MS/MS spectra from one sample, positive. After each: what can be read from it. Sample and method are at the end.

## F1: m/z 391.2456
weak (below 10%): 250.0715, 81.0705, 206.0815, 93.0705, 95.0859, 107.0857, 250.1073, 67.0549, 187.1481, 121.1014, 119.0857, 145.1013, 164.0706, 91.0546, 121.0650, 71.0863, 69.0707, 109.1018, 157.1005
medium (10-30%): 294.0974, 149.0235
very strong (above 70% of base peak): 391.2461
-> By mass alone: 145.1013 C11H13+, 121.1014 C9H13+, 121.0650 C8H9O+, 119.0857 C9H11+, 109.1018 C8H13+, 107.0857 C8H11+, 95.0859 C7H11+, 93.0705 C7H9+, 91.0546 C7H7+, 81.0705 C6H9+, 71.0863 C5H11+, 67.0549 C5H7+. No confident formula. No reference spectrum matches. Collision energy 27.5.

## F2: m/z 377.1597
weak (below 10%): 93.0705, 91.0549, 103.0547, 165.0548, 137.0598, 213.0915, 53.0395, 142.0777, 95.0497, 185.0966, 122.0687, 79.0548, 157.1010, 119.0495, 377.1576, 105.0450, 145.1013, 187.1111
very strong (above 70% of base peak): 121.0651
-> [M+H]+ of C20H24O7; a weak lead is CC=C1C(OC)OC=C(C(=O)OC)C1CC(=O)OCCc1ccc(O)cc1 or something close to it. Estimated probability 0.51. Collision energy 27.5.
Fragment ions: 377.1576 = precursor; 165.0548 = C9H9O3+; 137.0598 = C8H9O2+; 121.0651 = C8H9O+; 103.0547 = C8H7+; 93.0705 = C7H9+; 91.0549 = C7H7+
Structure candidates for C20H24O7 [M+H]+, most likely first: CC=C1C(OC)OC=C(C(=O)OC)C1CC(=O)OCCc1ccc(O)cc1 41%; something else 59%

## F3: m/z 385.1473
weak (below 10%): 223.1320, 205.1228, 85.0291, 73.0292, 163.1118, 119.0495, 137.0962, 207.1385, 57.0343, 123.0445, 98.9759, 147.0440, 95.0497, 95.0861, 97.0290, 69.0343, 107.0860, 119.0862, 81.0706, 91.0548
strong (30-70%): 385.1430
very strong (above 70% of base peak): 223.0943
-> Neutral losses: C6H10O5 to 223.0943. Formula candidates: C16H26NaO9+ 0.52. Top candidate: [M+Na]+ of C16H26O9. Assuming C16H26NaO9+: assigned ions: 223.1320 C11H20NaO3+, 223.0943 C10H16NaO4+, 205.1228 C13H17O2+. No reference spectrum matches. Collision energy 27.5.

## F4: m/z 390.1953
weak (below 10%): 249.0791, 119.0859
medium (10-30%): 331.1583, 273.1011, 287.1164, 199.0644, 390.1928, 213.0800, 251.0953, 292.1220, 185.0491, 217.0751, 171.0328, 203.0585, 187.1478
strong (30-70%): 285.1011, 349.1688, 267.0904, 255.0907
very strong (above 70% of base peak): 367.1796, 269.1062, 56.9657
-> Reads as metal adduct ion. Estimated probability 0.69. Collision energy 27.5.

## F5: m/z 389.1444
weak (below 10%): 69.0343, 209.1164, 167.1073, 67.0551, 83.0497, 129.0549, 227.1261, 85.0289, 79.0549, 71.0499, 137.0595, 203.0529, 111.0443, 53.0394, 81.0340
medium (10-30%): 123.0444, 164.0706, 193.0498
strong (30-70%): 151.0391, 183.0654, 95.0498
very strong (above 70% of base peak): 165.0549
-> C17H25O10+; most likely C17H24O10 as [M+H]+. No structure assigned. Class: Prenol lipids. Estimated probability 0.83. Collision energy 27.5.
Fragment ions: 193.0498 = C10H9O4+; 183.0654 = C9H11O4+; 167.1073 = C10H15O2+; 165.0549 = C9H9O3+; 151.0391 = C8H7O3+; 129.0549 = C6H9O3+; 123.0444 = C7H7O2+; 95.0498 = C6H7O+; 85.0289 = C4H5O2+; 83.0497 = C5H7O+; 69.0343 = C4H5O+; 67.0551 = C5H7+
Structure candidates for C17H24O10 [M+H]+, most likely first: CC=C1C(OC2OC(CO)C(O)CC2O)OC=C(C(=O)OC)C1CC(=O)O (in silico) 13%; something else 87%

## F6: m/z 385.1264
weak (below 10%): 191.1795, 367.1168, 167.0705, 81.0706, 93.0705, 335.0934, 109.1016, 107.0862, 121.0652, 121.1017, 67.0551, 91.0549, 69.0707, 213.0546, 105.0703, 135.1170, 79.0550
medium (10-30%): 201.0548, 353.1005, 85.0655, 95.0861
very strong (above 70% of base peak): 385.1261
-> Tentative composition C19H22NaO7+. Estimated probability 0.60. Collision energy 27.5.
Fragment ions: 385.1261 = precursor; 367.1168 = C19H20NaO6+ (loss of H2O); 353.1005 = C18H18NaO6+ (loss of CH4O); 213.0546 = C13H9O3+; 201.0548 = C12H9O3+; 167.0705 = C9H11O3+; 135.1170 = C10H15+; 121.1017 = C9H13+; 121.0652 = C8H9O+; 109.1016 = C8H13+; 107.0862 = C8H11+; 105.0703 = C8H9+; 95.0861 = C7H11+; 93.0705 = C7H9+; 91.0549 = C7H7+; 85.0655 = C5H9O+; 81.0706 = C6H9+; 79.0550 = C6H7+; 69.0707 = C5H9+; 67.0551 = C5H7+

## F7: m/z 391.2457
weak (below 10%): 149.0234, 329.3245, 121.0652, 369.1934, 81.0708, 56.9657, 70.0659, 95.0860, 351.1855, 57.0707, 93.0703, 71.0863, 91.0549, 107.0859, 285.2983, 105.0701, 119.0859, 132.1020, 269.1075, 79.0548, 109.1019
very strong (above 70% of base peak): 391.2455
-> By mass alone: 132.1020 C6H14NO2+, 121.0652 C8H9O+, 119.0859 C9H11+, 109.1019 C8H13+, 107.0859 C8H11+, 105.0701 C8H9+, 95.0860 C7H11+, 93.0703 C7H9+, 91.0549 C7H7+, 79.0548 C6H7+, 71.0863 C5H11+. No confident formula. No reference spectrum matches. Collision energy 27.5.

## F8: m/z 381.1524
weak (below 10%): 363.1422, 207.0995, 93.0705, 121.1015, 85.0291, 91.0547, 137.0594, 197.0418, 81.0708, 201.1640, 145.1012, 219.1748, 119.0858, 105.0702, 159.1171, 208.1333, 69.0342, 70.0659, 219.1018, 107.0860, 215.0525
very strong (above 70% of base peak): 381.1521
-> Neutral losses: H2O to 363.1422. By mass alone: 159.1171 C12H15+, 145.1012 C11H13+, 121.1015 C9H13+, 119.0858 C9H11+, 107.0860 C8H11+, 105.0702 C8H9+, 93.0705 C7H9+, 91.0547 C7H7+, 85.0291 C4H5O2+, 70.0659 C4H8N+. No confident formula. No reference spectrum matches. Collision energy 27.5.

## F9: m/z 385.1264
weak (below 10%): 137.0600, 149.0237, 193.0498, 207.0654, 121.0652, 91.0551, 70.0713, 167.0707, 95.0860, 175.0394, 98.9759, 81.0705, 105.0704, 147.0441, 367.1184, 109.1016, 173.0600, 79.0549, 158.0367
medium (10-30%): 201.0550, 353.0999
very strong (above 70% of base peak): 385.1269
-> Tentative composition C19H22NaO7+. Estimated probability 0.82. Collision energy 27.5.
Fragment ions: 385.1269 = precursor; 353.0999 = C18H18NaO6+ (loss of CH4O); 207.0654 = C11H11O4+; 201.0550 = C12H9O3+; 193.0498 = C10H9O4+; 175.0394 = C10H7O3+; 173.0600 = C11H9O2+; 167.0707 = C9H11O3+; 158.0367 = C10H6O2+•; 149.0237 = C8H5O3+; 147.0441 = C9H7O2+; 137.0600 = C8H9O2+; 121.0652 = C8H9O+; 109.1016 = C8H13+; 105.0704 = C8H9+; 95.0860 = C7H11+; 91.0551 = C7H7+; 81.0705 = C6H9+; 79.0549 = C6H7+

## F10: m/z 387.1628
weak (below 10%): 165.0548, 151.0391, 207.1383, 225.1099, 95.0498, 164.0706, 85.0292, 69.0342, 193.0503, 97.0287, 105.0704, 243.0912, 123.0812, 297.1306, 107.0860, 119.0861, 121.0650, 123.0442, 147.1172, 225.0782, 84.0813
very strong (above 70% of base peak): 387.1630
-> Neutral losses: C6H10O5 to 225.1099. By mass alone: 147.1172 C11H15+, 123.0812 C8H11O+, 123.0442 C7H7O2+, 121.0650 C8H9O+, 119.0861 C9H11+, 107.0860 C8H11+, 105.0704 C8H9+, 97.0287 C5H5O2+, 95.0498 C6H7O+, 84.0813 C5H10N+, 69.0342 C4H5O+. No confident formula. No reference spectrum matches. Collision energy 27.5.

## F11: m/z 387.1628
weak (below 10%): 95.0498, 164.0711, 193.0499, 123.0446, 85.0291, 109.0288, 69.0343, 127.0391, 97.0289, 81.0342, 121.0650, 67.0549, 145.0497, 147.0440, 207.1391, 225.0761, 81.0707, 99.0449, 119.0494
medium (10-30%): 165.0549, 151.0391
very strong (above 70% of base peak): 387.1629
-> By mass alone: 145.0497 C6H9O4+, 127.0391 C6H7O3+, 123.0446 C7H7O2+, 121.0650 C8H9O+, 109.0288 C6H5O2+, 97.0289 C5H5O2+, 95.0498 C6H7O+, 85.0291 C4H5O2+, 81.0342 C5H5O+, 67.0549 C5H7+. Formula candidates: C16H28NaO9+ 0.36. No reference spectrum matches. Collision energy 27.5.

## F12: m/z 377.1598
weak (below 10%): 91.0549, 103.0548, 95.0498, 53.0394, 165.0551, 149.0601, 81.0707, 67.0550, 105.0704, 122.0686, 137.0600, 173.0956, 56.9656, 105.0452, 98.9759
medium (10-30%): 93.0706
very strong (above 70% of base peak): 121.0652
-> [M+H]+ of C20H24O7; a weak lead is CC=C1C(OC)OC=C(C(=O)OC)C1CC(=O)OCCc1ccc(O)cc1 or something close to it. Estimated probability 0.51. Collision energy 27.5.
Fragment ions: 121.0652 = C8H9O+; 103.0548 = C8H7+; 93.0706 = C7H9+; 91.0549 = C7H7+
Structure candidates for C20H24O7 [M+H]+, most likely first: CC=C1C(OC)OC=C(C(=O)OC)C1CC(=O)OCCc1ccc(O)cc1 41%; something else 59%

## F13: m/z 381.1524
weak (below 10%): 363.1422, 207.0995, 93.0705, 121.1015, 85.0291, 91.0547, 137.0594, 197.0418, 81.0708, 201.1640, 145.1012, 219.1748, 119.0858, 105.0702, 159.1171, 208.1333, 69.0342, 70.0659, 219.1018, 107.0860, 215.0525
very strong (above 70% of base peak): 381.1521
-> Neutral losses: H2O to 363.1422. By mass alone: 159.1171 C12H15+, 145.1012 C11H13+, 121.1015 C9H13+, 119.0858 C9H11+, 107.0860 C8H11+, 105.0702 C8H9+, 93.0705 C7H9+, 91.0547 C7H7+, 85.0291 C4H5O2+, 70.0659 C4H8N+. No confident formula. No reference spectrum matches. Collision energy 27.5.

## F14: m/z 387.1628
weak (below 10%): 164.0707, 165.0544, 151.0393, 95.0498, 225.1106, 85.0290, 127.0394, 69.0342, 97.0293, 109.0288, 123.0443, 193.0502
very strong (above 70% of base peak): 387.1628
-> Neutral losses: C6H10O5 to 225.1106. By mass alone: 127.0394 C6H7O3+, 123.0443 C7H7O2+, 109.0288 C6H5O2+, 95.0498 C6H7O+, 85.0290 C4H5O2+. No confident formula. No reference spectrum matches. Collision energy 27.5.

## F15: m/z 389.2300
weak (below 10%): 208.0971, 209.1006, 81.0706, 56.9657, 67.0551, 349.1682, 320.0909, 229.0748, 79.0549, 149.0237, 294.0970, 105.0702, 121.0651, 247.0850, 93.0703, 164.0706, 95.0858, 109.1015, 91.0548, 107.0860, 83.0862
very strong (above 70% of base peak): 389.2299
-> Tentative composition C21H34NaO5+. Estimated probability 0.59. Collision energy 27.5.
Fragment ions: 389.2299 = precursor; 149.0237 = C8H5O3+; 121.0651 = C8H9O+; 109.1015 = C8H13+; 107.0860 = C8H11+; 105.0702 = C8H9+; 95.0858 = C7H11+; 93.0703 = C7H9+; 91.0548 = C7H7+; 83.0862 = C6H11+; 81.0706 = C6H9+; 79.0549 = C6H7+; 67.0551 = C5H7+

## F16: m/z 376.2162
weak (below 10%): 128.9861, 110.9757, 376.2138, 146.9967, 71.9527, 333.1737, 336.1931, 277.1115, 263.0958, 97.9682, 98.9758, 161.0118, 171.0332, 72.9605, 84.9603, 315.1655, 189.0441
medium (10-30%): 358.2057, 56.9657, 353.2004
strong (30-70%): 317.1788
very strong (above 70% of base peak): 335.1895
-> Neutral losses: H2O to 358.2057. Formula candidates: C18H34NO5S+ 0.19. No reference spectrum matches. Collision energy 27.5.

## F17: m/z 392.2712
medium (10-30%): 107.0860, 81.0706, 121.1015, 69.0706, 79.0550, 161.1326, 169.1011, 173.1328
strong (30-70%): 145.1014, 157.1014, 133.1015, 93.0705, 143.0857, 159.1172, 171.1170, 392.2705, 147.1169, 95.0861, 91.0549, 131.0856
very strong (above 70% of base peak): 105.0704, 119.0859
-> By mass alone: 173.1328 C13H17+, 171.1170 C13H15+, 169.1011 C13H13+, 161.1326 C12H17+, 159.1172 C12H15+, 157.1014 C12H13+, 147.1169 C11H15+, 145.1014 C11H13+, 143.0857 C11H11+, 133.1015 C10H13+, 131.0856 C10H11+, 121.1015 C9H13+, 119.0859 C9H11+, 107.0860 C8H11+, 105.0704 C8H9+, 95.0861 C7H11+, 93.0705 C7H9+, 91.0549 C7H7+, 81.0706 C6H9+. No confident formula. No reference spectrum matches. Collision energy 27.5.

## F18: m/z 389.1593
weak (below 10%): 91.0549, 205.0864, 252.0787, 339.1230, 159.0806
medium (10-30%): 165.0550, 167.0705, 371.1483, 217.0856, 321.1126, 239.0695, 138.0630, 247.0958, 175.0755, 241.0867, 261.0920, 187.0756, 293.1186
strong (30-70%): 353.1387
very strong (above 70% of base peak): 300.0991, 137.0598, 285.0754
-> [M+H]+ of C21H24O7; probably Medioresil, COc1cc(C2OCC3C(c4cc(OC)c(O)c(OC)c4)OCC23)ccc1O or a near isomer. Class: Furanoid lignans. Estimated probability 0.74. Collision energy 27.5.
Fragment ions: 353.1387 = C21H21O5+ (loss of 2 H2O); 339.1230 = C20H19O5+ (loss of CH6O2); 321.1126 = C20H17O4+ (loss of CH8O3); 300.0991 = C17H16O5+•; 293.1186 = C19H17O3+ (loss of C2H8O4); 261.0920 = C18H13O2+; 241.0867 = C15H13O3+; 217.0856 = C13H13O3+; 205.0864 = C12H13O3+; 187.0756 = C12H11O2+; 175.0755 = C11H11O2+; 167.0705 = C9H11O3+; 165.0550 = C9H9O3+; 159.0806 = C11H11O+; 137.0598 = C8H9O2+; 91.0549 = C7H7+
Structure candidates for C21H24O7 [M+H]+, most likely first: Medioresil, COc1cc(C2OCC3C(c4cc(OC)c(O)c(OC)c4)OCC23)ccc1O 18%; something else 82%

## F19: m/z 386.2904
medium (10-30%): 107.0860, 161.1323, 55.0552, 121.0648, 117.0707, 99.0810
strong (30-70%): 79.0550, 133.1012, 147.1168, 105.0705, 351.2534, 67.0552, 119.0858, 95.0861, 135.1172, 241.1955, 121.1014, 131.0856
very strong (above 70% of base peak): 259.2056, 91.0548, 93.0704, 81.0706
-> Tentatively the lipid MG 18:3;O (C21H36O5, [M+NH4]+). Estimated probability 0.55. Collision energy 27.5.
Fragment ions: 351.2534 = C21H35O4+ (loss of H2O + NH3); 259.2056 = C18H27O+; 241.1955 = C18H25+; 161.1323 = C12H17+; 147.1168 = C11H15+; 135.1172 = C10H15+; 133.1012 = C10H13+; 131.0856 = C10H11+; 121.1014 = C9H13+; 121.0648 = C8H9O+; 119.0858 = C9H11+; 117.0707 = C9H9+; 107.0860 = C8H11+; 105.0705 = C8H9+; 99.0810 = C6H11O+; 95.0861 = C7H11+; 93.0704 = C7H9+; 91.0548 = C7H7+; 81.0706 = C6H9+; 79.0550 = C6H7+; 67.0552 = C5H7+; 55.0552 = C4H7+

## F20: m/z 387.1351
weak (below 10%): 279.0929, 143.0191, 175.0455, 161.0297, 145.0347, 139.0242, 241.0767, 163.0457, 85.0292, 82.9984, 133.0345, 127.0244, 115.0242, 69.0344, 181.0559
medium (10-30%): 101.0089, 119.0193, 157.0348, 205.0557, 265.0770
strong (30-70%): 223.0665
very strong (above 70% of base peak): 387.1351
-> Neutral losses: C6H10O4 to 241.0767. By mass alone: 85.0292 C4H5O2+. No confident formula. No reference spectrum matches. Collision energy 27.5.

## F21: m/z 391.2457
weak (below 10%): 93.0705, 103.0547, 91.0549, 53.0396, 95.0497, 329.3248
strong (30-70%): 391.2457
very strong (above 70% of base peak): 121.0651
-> By mass alone: 121.0651 C8H9O+, 103.0547 C8H7+, 93.0705 C7H9+, 91.0549 C7H7+. Formula candidates: C21H36NaO5+ 0.21. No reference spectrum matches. Collision energy 27.5.

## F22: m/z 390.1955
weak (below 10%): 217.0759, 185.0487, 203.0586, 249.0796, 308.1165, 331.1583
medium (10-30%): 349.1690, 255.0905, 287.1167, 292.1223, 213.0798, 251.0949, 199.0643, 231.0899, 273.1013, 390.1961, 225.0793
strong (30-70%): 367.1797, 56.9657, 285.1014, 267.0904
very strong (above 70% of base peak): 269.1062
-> Reads as metal adduct ion. Estimated probability 0.69. Collision energy 27.5.

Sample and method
Organism listed for the study: Osmanthus fragrans
MS platform: Q Exactive
Data set: Reference metabolome of Osmanthus fragrans, several tissues, redundant spectra removed
